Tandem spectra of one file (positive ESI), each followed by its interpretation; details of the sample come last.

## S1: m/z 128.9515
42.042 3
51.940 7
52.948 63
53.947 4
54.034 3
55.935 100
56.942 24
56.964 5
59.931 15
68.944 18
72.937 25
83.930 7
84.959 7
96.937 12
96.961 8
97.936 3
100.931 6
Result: Likely inorganic or metal-containing ion.

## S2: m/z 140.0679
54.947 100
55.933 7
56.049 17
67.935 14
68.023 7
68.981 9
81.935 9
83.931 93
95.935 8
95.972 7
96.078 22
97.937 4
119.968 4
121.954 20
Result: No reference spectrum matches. No confident formula. Losses from the precursor: CO2 to 96.078. Fragments with one fitting formula: 68.023 C2H2N3+, 56.049 C3H6N+.

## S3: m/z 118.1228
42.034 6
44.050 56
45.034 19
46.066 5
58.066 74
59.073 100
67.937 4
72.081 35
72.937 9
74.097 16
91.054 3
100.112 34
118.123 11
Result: [M+H]+ of C6H15NO, probably N,N-Diethylethanolamine, CCN(CC)CCO. Likely class: Organonitrogen compounds.
Chance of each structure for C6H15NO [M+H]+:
N,N-Diethylethanolamine, CCN(CC)CCO, p=0.80
something else, p=0.20
Assigned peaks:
m/z 118.123 C6H16NO+ (precursor)
m/z 100.112 C6H14N+ (H2O lost)
m/z 74.097 C4H12N+ (C2H4O lost)
m/z 72.081 C4H10N+ (C2H6O lost)
m/z 58.066 C3H8N+ (C3H8O lost)
m/z 46.066 C2H8N+ (C4H8O lost)
m/z 45.034 C2H5O+ (C4H11N lost)
m/z 44.050 C2H6N+ (C4H10O lost)
m/z 42.034 C2H4N+ (C4H12O lost)

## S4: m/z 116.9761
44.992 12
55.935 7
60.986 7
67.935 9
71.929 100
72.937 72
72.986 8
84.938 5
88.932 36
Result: Likely inorganic or metal-containing ion.

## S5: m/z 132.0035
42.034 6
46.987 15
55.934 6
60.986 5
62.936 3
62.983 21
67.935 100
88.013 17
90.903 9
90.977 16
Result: Likely inorganic or metal-containing ion.

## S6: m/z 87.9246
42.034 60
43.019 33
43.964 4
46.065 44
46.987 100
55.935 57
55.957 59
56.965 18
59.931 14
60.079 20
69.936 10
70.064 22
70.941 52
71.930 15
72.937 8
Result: Likely inorganic or metal-containing ion.

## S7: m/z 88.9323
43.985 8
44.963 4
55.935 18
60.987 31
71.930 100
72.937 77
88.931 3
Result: Likely inorganic or metal-containing ion.

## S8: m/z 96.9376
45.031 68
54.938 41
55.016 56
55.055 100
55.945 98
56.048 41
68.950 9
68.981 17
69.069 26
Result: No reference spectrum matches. No confident formula.

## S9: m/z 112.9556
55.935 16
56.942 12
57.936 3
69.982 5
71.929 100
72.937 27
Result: Likely inorganic or metal-containing ion.

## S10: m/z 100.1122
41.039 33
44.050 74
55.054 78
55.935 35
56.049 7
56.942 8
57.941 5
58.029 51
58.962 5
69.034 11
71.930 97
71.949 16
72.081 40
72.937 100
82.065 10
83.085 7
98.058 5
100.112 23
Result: Ion C6H14N+, likely [M+H]+ of C6H13N; structure open. Some main peaks are unassigned, so the spectrum may be mixed.

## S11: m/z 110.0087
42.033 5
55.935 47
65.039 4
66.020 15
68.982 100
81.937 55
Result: Likely inorganic or metal-containing ion.

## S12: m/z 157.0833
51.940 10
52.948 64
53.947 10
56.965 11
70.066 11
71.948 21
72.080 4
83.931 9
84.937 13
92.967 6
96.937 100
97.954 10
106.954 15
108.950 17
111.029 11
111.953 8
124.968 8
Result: Likely inorganic or metal-containing ion.

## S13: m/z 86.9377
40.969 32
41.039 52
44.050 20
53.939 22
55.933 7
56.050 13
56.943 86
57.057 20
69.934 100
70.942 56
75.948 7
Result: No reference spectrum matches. No confident formula.

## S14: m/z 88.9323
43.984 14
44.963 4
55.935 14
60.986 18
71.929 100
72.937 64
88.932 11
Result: Likely inorganic or metal-containing ion.

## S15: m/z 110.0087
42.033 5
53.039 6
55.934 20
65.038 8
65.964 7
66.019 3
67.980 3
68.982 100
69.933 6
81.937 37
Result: Likely inorganic or metal-containing ion.

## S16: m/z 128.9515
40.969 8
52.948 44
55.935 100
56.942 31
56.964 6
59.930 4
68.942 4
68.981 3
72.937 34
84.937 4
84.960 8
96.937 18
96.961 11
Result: Likely inorganic or metal-containing ion.

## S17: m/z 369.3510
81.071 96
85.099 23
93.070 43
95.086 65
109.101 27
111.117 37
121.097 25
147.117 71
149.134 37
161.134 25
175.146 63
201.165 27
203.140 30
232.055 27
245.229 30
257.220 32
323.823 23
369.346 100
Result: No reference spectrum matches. No confident formula. Fragments with one fitting formula: 147.117 C11H15+, 111.117 C8H15+, 109.101 C8H13+, 95.086 C7H11+, 93.070 C7H9+.

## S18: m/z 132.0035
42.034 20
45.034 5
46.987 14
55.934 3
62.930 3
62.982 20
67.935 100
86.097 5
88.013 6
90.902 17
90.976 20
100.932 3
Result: Likely inorganic or metal-containing ion.

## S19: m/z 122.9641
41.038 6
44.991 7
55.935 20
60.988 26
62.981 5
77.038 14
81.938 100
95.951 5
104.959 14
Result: Likely inorganic or metal-containing ion.

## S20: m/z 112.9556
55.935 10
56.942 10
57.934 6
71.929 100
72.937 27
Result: Likely inorganic or metal-containing ion.

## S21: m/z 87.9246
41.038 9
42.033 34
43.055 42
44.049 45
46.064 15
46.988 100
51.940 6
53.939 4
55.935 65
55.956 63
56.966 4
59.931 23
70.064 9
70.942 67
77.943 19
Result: Likely inorganic or metal-containing ion.

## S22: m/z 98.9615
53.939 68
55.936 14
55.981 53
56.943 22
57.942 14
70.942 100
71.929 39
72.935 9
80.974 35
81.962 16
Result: Likely inorganic or metal-containing ion.

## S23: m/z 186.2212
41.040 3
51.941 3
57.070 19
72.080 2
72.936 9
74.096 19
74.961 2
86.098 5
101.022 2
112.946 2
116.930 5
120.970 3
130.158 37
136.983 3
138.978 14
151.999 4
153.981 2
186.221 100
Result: Ion formula probably C12H28N+. This spectrum alone may not be enough to confirm it.
Assigned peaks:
m/z 186.221 C12H28N+ (precursor)
m/z 130.158 C8H20N+ (C4H8 lost)
m/z 74.096 C4H12N+
m/z 72.080 C4H10N+
m/z 57.070 C4H9+

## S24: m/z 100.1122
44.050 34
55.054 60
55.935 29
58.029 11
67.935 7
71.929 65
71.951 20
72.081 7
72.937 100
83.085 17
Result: Ion C6H14N+, likely [M+H]+ of C6H13N; structure open. Some main peaks are unassigned, so the spectrum may be mixed.

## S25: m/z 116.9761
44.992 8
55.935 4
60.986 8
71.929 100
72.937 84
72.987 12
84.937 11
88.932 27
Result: Likely inorganic or metal-containing ion.

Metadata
Species: Homo sapiens
Acquired on: 6545 Q-TOF LC/MS
Dataset: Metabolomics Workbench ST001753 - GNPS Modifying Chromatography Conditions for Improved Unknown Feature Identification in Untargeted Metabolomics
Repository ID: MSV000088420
